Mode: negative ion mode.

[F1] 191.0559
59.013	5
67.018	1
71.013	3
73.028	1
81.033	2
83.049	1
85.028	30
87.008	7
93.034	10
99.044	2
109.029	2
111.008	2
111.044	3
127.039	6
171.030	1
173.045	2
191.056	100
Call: Best ion formula, uncertain: C7H11O6-. The call may need more than this one scan. Collision energy 27.5.

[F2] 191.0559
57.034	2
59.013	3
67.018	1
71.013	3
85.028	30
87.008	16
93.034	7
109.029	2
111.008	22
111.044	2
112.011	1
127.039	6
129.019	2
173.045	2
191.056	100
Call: Best ion formula, uncertain: C7H11O6-. The call may need more than this one scan. Collision energy 27.5.

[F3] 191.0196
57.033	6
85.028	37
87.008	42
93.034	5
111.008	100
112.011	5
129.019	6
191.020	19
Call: Best ion formula, uncertain: C6H7O7-. The call may need more than this one scan. Collision energy 27.5.

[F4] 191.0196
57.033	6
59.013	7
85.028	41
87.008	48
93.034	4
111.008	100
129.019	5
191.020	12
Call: Best ion formula, uncertain: C6H7O7-. The call may need more than this one scan. Collision energy 27.5.

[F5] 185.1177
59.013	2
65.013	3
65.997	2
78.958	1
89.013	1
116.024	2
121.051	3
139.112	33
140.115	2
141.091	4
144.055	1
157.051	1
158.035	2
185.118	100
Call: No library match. Formula: undetermined. Losses from the precursor: CH2O2 to 139.112. Collision energy 27.5.

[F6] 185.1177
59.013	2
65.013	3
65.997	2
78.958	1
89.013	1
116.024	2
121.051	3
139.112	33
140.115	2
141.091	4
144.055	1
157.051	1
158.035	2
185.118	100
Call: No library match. Formula: undetermined. Losses from the precursor: CH2O2 to 139.112. Collision energy 27.5.

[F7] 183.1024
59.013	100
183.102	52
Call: Best ion formula, uncertain: C10H15O3-. Collision energy 27.5.

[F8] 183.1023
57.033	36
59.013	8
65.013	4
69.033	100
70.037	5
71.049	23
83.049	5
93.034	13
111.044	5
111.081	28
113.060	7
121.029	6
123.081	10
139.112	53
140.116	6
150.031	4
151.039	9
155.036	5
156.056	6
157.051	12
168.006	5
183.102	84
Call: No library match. Formula: undetermined. Losses from the precursor: CO2 to 139.112. Collision energy 27.5.

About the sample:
Study organism: Solidago canadensis
Acquired on: Q Exactive
Dataset: Reference metabolome of Solidago canadensis, several tissues, redundant spectra removed
